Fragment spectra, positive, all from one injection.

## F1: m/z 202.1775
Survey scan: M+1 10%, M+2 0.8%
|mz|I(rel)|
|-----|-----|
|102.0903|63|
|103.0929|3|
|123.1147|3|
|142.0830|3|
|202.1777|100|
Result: [M+H]+ of C11H23NO2, probably 4-Hydroxy-1-(2-hydroxyethyl)-2,2,6,6-tetramethylpiperidine, CC1(C)CC(O)CC(C)(C)N1CCO. Likely class: Piperidines. Estimated probability 0.71. Elutes at 3.0 min. CE 14.
Candidates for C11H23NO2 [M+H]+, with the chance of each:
0.71 4-Hydroxy-1-(2-hydroxyethyl)-2,2,6,6-tetramethylpiperidine, CC1(C)CC(O)CC(C)(C)N1CCO
0.03 1-(2-hydroxyethyl)-2,2,5,6-tetramethylpiperidin-4-ol, CC1C(O)CC(C)(C)N(CCO)C1C
0.26 not listed

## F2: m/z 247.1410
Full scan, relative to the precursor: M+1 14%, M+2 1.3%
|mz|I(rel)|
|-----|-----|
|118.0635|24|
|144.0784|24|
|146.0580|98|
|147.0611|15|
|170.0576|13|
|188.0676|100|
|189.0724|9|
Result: Losses from the precursor: C3H9N to 188.0676. Ion formula C14H19N2O2+; adduct and structure open. A better scan would help confirm this. Some main peaks are unassigned, so the spectrum may be mixed. Elutes at 3.0 min. CE 17.

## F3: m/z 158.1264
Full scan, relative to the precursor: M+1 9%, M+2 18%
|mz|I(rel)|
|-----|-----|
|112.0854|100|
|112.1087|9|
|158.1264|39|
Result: Losses from the precursor: C2H6O to 112.0854. Small ions: 112.0854 C5H10N3+. Formula: undetermined. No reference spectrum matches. Elutes at 3.0 min. CE 10.

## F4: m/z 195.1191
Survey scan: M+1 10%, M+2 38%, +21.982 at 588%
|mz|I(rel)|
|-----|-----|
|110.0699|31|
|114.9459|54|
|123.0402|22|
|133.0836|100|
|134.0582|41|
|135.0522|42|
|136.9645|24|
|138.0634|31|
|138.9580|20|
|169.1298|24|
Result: Formula: undetermined. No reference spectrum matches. Elutes at 3.1 min. CE 13.

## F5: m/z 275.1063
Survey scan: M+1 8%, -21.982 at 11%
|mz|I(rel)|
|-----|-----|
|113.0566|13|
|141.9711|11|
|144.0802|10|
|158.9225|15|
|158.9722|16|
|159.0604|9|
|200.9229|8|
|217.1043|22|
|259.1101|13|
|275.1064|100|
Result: Small ions: 144.0802 C10H10N+. Formula: undetermined. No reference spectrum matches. Elutes at 3.1 min. CE 20.

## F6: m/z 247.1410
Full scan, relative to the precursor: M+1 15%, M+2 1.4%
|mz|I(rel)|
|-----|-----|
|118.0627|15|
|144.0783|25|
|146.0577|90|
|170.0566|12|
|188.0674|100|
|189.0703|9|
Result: Losses from the precursor: C3H9N to 188.0674. Ion formula C14H19N2O2+; adduct and structure open. A better scan would help confirm this. Some main peaks are unassigned, so the spectrum may be mixed. Elutes at 3.2 min. CE 17.

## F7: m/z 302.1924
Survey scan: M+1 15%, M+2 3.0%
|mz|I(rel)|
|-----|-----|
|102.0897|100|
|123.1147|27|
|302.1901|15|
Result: Likely formula C15H27NO5 ([M+H]+, ion C15H28NO5+). A better scan would help confirm this. Estimated probability 0.90. Elutes at 3.2 min. CE 22.
Candidates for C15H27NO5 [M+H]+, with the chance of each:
0.39 CC1(C)CC(OC(=O)CCC(=O)O)CC(C)(C)N1CCO
0.08 CCON1C(C)(C)CC(OC(=O)CCC(=O)O)CC1(C)C
0.04 CC(O)N1C(C)(C)CC(OC(=O)CCC(=O)O)CC1(C)C
0.49 not listed

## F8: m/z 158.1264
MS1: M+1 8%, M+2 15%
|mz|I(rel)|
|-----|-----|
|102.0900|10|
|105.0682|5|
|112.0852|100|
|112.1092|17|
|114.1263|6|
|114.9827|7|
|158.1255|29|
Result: Losses from the precursor: C2H6O to 112.0852. Small ions: 114.1263 C7H16N+, 112.0852 C5H10N3+. Formula: undetermined. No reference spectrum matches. Elutes at 3.2 min. CE 10.

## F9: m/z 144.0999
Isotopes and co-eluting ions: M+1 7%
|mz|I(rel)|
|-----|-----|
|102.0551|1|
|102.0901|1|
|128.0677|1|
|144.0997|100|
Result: Losses from the precursor: C2H2O to 102.0901. Ion formula C7H14NO2+; adduct and structure open. A better scan would help confirm this. Estimated probability 0.96. Elutes at 3.3 min. CE 9.

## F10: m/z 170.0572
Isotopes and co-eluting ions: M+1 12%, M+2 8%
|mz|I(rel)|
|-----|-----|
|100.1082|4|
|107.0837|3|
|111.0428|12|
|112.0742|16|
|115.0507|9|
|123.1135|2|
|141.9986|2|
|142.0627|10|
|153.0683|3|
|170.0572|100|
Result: Losses from the precursor: CO to 142.0627. Small ions: 107.0837 C8H11+. Formula: undetermined. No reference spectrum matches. Elutes at 3.3 min. CE 11.

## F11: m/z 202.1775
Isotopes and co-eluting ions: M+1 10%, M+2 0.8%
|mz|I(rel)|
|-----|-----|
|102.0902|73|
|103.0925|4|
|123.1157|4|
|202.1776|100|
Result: Assigned ions: 123.1157 C9H15+, 102.0902 C5H12NO+. [M+H]+ of C11H23NO2, probably 4-Hydroxy-1-(2-hydroxyethyl)-2,2,6,6-tetramethylpiperidine, CC1(C)CC(O)CC(C)(C)N1CCO. Likely class: Piperidines. Estimated probability 0.71. Elutes at 3.3 min. CE 14.
Candidates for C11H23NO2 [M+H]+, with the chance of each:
0.71 4-Hydroxy-1-(2-hydroxyethyl)-2,2,6,6-tetramethylpiperidine, CC1(C)CC(O)CC(C)(C)N1CCO
0.03 1-(2-hydroxyethyl)-2,2,5,6-tetramethylpiperidin-4-ol, CC1C(O)CC(C)(C)N(CCO)C1C
0.26 not listed

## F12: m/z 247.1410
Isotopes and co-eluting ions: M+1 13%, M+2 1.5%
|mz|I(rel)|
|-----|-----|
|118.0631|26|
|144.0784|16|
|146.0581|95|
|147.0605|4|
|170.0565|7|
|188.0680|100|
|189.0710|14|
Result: Losses from the precursor: C3H9N to 188.0680. Ion formula C14H19N2O2+; adduct and structure open. Likely class: Carboxylic acids and derivatives. A better scan would help confirm this. Estimated probability 0.98. Elutes at 3.3 min. CE 17.

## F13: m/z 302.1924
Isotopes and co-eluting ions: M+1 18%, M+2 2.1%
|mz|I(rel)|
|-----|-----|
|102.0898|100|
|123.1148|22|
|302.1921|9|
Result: Likely formula C15H27NO5 ([M+H]+, ion C15H28NO5+). A better scan would help confirm this. Estimated probability 0.90. Elutes at 3.4 min. CE 22.
Candidates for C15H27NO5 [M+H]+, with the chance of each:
0.39 CC1(C)CC(OC(=O)CCC(=O)O)CC(C)(C)N1CCO
0.08 CCON1C(C)(C)CC(OC(=O)CCC(=O)O)CC1(C)C
0.04 CC(O)N1C(C)(C)CC(OC(=O)CCC(=O)O)CC1(C)C
0.49 not listed

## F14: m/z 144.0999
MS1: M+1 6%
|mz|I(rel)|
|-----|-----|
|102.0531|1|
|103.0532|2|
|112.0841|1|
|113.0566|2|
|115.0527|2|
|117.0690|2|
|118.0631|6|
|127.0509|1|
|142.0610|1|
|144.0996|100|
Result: Losses from the precursor: CH5N to 113.0566, C3H6 to 102.0531. Tentative composition C7H14NO2+. A better scan would help confirm this. Elutes at 3.5 min. CE 9.

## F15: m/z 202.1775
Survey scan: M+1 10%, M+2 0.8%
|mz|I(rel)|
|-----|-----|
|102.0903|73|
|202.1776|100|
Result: [M+H]+ of C11H23NO2, probably 4-Hydroxy-1-(2-hydroxyethyl)-2,2,6,6-tetramethylpiperidine, CC1(C)CC(O)CC(C)(C)N1CCO. Likely class: Piperidines. Estimated probability 0.71. Elutes at 3.5 min. CE 14.
Candidates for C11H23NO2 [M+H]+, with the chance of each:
0.71 4-Hydroxy-1-(2-hydroxyethyl)-2,2,6,6-tetramethylpiperidine, CC1(C)CC(O)CC(C)(C)N1CCO
0.03 1-(2-hydroxyethyl)-2,2,5,6-tetramethylpiperidin-4-ol, CC1C(O)CC(C)(C)N(CCO)C1C
0.26 not listed

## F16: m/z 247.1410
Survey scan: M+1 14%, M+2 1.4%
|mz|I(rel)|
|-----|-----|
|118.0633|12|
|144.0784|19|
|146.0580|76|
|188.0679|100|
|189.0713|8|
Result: Losses from the precursor: C3H9N to 188.0679. Ion formula C14H19N2O2+; adduct and structure open. A better scan would help confirm this. Some main peaks are unassigned, so the spectrum may be mixed. Elutes at 3.5 min. CE 17.

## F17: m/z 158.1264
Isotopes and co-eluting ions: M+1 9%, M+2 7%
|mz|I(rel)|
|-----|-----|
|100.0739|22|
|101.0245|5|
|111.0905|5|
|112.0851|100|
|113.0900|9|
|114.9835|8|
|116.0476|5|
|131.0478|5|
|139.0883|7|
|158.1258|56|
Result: Losses from the precursor: C2H6O to 112.0851. Small ions: 112.0851 C5H10N3+, 111.0905 C6H11N2+. Formula: undetermined. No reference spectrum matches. Elutes at 3.5 min. CE 10.

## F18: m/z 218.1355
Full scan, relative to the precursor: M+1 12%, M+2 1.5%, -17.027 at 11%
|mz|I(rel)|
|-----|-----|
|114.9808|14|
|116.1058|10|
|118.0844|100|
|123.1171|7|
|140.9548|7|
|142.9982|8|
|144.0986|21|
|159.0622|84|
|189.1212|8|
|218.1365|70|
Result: Losses from the precursor: C3H9N to 159.0622. Small ions: 118.0844 C5H12NO2+. Formula: undetermined. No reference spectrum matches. Elutes at 3.6 min. CE 15.

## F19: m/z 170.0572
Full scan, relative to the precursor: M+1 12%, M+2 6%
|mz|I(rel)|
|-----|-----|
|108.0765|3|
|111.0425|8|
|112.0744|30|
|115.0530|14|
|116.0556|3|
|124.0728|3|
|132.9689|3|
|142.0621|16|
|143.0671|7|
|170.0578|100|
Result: Losses from the precursor: CO to 142.0621. Small ions: 115.0530 C9H7+. Formula: undetermined. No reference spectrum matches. Elutes at 3.6 min. CE 11.

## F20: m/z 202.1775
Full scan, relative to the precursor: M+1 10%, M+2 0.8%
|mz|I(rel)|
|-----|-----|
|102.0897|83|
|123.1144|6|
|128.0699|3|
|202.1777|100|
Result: Tentatively 4-Hydroxy-1-(2-hydroxyethyl)-2,2,6,6-tetramethylpiperidine, CC1(C)CC(O)CC(C)(C)N1CCO (C11H23NO2, [M+H]+). Likely class: Piperidines. A better scan would help confirm this. Estimated probability 0.56. Elutes at 3.7 min. CE 14.
Candidates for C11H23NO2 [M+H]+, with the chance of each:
0.56 4-Hydroxy-1-(2-hydroxyethyl)-2,2,6,6-tetramethylpiperidine, CC1(C)CC(O)CC(C)(C)N1CCO
0.04 1-(2-hydroxyethyl)-2,2,5,6-tetramethylpiperidin-4-ol, CC1C(O)CC(C)(C)N(CCO)C1C
0.03 1-hydroxy-2,2,6-trimethyl-6-propylpiperidin-4-ol, CCCC1(C)CC(O)CC(C)(C)N1O
0.37 not listed

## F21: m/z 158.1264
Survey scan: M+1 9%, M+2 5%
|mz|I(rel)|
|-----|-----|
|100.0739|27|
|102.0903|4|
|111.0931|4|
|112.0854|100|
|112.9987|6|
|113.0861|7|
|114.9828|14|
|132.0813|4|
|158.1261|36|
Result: Losses from the precursor: C2H6O to 112.0854. Small ions: 112.0854 C5H10N3+. Formula: undetermined. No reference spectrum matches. Elutes at 3.7 min. CE 10.

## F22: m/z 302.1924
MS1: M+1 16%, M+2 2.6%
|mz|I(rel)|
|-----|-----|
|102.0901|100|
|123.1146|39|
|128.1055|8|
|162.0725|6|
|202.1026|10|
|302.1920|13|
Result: Likely formula C15H27NO5 ([M+H]+, ion C15H28NO5+). A better scan would help confirm this. Estimated probability 0.90. Elutes at 3.7 min. CE 22.
Candidates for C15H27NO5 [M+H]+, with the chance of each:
0.39 CC1(C)CC(OC(=O)CCC(=O)O)CC(C)(C)N1CCO
0.08 CCON1C(C)(C)CC(OC(=O)CCC(=O)O)CC1(C)C
0.04 CC(O)N1C(C)(C)CC(OC(=O)CCC(=O)O)CC1(C)C
0.49 not listed

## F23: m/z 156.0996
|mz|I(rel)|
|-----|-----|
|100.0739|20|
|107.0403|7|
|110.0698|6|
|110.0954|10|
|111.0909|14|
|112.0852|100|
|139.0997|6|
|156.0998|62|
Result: Small ions: 112.0852 C5H10N3+, 111.0909 C6H11N2+, 110.0954 C7H12N+, 110.0698 C5H8N3+. Formula: undetermined. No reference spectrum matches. Elutes at 3.7 min. CE 10.

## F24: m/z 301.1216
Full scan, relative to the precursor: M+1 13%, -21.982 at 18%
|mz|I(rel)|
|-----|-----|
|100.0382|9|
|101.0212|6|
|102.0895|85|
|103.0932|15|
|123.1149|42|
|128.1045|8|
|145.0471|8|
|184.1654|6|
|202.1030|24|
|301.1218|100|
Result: Small ions: 123.1149 C9H15+, 100.0382 C4H6NO2+. Formula: undetermined. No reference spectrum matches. Elutes at 3.8 min. CE 22.

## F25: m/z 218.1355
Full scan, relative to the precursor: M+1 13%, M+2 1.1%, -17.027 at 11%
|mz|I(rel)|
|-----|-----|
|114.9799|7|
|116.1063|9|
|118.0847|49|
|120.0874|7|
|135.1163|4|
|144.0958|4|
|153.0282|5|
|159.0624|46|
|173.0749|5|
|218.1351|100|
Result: Losses from the precursor: C3H9N to 159.0624. Small ions: 118.0847 C5H12NO2+. Formula: undetermined. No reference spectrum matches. Elutes at 3.8 min. CE 15.

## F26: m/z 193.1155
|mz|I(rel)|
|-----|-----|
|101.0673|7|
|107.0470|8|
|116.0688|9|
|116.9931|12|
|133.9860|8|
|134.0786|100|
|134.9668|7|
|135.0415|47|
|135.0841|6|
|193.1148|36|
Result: Small ions: 116.0688 C5H10NO2+. Formula: undetermined. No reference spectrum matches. Elutes at 3.8 min. CE 13.

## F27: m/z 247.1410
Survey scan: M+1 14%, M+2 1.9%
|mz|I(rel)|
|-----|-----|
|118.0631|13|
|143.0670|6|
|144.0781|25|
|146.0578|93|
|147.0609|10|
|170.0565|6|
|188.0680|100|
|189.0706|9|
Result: Losses from the precursor: C3H9N to 188.0680. Ion formula C14H19N2O2+; adduct and structure open. A better scan would help confirm this. Some main peaks are unassigned, so the spectrum may be mixed. Elutes at 3.9 min. CE 17.

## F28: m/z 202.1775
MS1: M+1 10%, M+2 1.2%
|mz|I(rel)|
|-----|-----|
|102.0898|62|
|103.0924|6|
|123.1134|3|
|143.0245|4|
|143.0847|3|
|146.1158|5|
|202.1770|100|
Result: Tentatively 4-Hydroxy-1-(2-hydroxyethyl)-2,2,6,6-tetramethylpiperidine, CC1(C)CC(O)CC(C)(C)N1CCO (C11H23NO2, [M+H]+). A better scan would help confirm this. Estimated probability 0.53. Elutes at 3.9 min. CE 14.
Candidates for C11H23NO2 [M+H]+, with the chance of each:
0.53 4-Hydroxy-1-(2-hydroxyethyl)-2,2,6,6-tetramethylpiperidine, CC1(C)CC(O)CC(C)(C)N1CCO
0.03 1-(2-hydroxyethyl)-2,2,5,6-tetramethylpiperidin-4-ol, CC1C(O)CC(C)(C)N(CCO)C1C
0.03 1-hydroxy-2,2,6-trimethyl-6-propylpiperidin-4-ol, CCCC1(C)CC(O)CC(C)(C)N1O
0.41 not listed

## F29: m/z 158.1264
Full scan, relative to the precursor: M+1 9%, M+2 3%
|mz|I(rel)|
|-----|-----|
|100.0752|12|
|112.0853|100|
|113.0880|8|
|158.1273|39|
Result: Losses from the precursor: C2H6O to 112.0853. Small ions: 112.0853 C5H10N3+, 100.0752 C5H10NO+. Formula: undetermined. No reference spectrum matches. Elutes at 3.9 min. CE 10.

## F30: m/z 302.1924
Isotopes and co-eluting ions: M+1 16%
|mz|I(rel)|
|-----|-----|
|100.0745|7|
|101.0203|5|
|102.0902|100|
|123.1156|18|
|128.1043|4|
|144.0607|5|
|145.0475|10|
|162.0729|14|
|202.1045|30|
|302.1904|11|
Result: Likely formula C15H27NO5 ([M+H]+, ion C15H28NO5+). A better scan would help confirm this. Estimated probability 0.89. Elutes at 3.9 min. CE 22.
Candidates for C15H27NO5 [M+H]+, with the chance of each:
0.39 CC1(C)CC(OC(=O)CCC(=O)O)CC(C)(C)N1CCO
0.08 CCON1C(C)(C)CC(OC(=O)CCC(=O)O)CC1(C)C
0.04 CC(O)N1C(C)(C)CC(OC(=O)CCC(=O)O)CC1(C)C
0.49 not listed

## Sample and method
Organism: Homo sapiens
MS platform: Agilent 6550 QTOF
Material: follicular fluid
Method: RPLC positive mode
Sample metadata: fertility status: Control; sample source: Follicular fluid
Dataset: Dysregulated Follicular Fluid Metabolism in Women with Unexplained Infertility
